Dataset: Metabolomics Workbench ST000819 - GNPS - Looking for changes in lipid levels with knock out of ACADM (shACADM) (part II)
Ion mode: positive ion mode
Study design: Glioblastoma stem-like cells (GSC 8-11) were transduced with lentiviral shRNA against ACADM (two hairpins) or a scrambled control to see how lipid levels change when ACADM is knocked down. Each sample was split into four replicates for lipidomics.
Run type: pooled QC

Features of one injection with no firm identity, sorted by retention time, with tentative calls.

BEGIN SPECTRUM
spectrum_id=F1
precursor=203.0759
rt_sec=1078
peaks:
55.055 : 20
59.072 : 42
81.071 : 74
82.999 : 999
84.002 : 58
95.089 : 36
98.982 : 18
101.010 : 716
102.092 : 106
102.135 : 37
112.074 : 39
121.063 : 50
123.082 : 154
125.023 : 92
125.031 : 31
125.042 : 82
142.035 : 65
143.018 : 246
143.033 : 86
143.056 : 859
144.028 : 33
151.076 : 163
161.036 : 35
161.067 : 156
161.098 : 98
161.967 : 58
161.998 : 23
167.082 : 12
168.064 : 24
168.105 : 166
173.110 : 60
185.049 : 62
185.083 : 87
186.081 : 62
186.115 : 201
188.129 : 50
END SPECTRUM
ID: Neutral losses: C2H2O to 161.067, C2H4O2 to 143.056. Fragments with one fitting formula: 123.082 C8H11O+.

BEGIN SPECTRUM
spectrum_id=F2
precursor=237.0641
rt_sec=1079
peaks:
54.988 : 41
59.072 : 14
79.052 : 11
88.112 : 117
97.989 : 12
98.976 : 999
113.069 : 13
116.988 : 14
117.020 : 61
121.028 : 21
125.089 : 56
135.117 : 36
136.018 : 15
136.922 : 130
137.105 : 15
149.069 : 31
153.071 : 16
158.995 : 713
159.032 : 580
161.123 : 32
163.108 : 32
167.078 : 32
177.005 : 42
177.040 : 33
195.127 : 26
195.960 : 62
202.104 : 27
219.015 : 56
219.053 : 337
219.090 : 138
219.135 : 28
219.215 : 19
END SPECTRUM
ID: Neutral losses: H2O to 219.053. Fragments with one fitting formula: 88.112 C5H14N+.

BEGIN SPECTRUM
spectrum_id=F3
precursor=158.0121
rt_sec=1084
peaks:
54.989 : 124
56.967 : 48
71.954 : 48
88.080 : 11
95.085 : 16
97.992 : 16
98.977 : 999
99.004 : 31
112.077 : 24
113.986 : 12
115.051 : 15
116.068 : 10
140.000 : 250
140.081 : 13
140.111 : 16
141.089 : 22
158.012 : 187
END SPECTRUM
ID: Likely inorganic or metal-containing ion. Confidence 0.80.

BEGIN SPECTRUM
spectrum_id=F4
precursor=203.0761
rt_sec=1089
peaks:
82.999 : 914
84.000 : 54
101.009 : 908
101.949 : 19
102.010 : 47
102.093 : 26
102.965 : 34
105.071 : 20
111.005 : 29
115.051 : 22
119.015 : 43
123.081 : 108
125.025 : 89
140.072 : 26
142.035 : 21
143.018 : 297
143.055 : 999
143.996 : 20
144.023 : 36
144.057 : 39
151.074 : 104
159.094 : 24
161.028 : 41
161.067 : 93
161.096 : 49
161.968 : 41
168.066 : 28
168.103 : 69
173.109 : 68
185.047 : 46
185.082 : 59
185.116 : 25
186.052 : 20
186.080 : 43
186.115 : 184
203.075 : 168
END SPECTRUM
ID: Neutral losses: C2H4O2 to 143.055. Fragments with one fitting formula: 123.081 C8H11O+.

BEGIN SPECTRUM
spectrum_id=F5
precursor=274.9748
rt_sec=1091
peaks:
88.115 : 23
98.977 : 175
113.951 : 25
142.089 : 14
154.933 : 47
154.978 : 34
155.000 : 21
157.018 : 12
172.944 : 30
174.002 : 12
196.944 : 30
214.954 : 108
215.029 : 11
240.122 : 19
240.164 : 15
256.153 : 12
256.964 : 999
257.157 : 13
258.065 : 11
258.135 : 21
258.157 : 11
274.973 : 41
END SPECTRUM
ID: Likely inorganic or metal-containing ion. Confidence 0.80.

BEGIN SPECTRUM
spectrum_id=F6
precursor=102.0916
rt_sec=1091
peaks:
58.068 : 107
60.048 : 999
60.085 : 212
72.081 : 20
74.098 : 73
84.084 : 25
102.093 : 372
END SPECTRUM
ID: Ion formula probably C5H12NO+.

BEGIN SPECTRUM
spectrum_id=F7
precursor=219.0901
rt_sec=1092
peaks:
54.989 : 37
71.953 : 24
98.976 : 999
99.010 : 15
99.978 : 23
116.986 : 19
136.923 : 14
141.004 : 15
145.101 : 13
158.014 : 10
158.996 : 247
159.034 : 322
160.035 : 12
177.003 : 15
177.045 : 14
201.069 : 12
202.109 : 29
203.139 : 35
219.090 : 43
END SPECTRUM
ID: Likely metal adduct ion. Confidence 0.71.

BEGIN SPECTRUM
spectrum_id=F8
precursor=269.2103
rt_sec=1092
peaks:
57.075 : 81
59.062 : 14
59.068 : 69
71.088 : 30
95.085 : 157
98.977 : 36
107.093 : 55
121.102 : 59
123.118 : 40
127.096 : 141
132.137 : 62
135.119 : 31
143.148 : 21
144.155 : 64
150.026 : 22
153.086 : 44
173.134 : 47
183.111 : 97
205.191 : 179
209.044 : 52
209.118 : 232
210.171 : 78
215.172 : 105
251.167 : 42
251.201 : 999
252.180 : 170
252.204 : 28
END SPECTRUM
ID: Ranked ion formulas (unconfirmed): C16H29O3+, score 0.62. If right, neutral C16H28O3, [M+H]+. Assuming C16H29O3+: fragments: 251.201 C16H27O2+, 173.134 C13H17+, 121.102 C9H13+. Neutral losses: H2O to 251.201.

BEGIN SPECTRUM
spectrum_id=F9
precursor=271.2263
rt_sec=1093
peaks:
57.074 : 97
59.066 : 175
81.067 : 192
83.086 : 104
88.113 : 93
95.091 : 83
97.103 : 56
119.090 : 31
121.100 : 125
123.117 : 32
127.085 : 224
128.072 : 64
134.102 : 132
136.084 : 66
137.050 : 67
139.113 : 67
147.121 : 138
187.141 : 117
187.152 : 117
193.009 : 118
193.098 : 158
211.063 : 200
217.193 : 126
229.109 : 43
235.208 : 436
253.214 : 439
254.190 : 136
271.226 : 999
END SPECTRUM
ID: Ion formula probably C16H31O3+.

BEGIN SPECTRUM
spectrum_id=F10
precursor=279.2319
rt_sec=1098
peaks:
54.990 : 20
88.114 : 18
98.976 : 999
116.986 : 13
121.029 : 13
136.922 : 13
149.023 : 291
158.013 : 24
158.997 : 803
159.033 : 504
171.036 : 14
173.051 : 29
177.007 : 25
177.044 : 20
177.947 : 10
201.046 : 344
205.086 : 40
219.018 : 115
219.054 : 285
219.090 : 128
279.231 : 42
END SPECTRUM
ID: Ion formula probably C18H31O2+. Another ion of the same compound would help confirm this. Some main peaks are unassigned, so the spectrum may be mixed.

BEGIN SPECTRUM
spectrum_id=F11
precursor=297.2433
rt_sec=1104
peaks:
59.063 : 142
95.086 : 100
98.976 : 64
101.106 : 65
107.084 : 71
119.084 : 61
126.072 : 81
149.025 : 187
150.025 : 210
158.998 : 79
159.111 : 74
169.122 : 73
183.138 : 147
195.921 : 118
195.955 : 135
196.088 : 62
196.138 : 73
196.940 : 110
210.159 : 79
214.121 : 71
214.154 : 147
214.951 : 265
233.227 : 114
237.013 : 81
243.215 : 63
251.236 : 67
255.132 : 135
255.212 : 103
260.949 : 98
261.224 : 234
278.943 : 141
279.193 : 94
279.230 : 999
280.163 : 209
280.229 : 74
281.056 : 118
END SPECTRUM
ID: Neutral losses: CH2O2 + H2O to 233.227. Fragments with one fitting formula: 95.086 C7H11+.

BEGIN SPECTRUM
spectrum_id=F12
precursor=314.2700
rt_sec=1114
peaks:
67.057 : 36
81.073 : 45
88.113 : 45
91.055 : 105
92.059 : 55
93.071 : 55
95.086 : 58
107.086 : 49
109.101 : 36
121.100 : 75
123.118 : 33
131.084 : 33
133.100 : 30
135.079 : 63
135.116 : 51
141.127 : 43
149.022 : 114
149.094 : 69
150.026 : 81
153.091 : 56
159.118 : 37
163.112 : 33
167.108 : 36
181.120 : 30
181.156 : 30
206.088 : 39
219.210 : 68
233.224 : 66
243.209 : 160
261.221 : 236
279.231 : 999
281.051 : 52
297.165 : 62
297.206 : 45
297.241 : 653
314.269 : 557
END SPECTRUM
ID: Fragments with one fitting formula: 95.086 C7H11+, 93.071 C7H9+, 91.055 C7H7+.

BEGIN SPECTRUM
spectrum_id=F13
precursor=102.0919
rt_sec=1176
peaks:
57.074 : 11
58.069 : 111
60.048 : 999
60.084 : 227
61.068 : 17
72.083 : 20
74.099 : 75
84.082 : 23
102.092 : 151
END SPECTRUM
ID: Ion formula probably C5H12NO+.
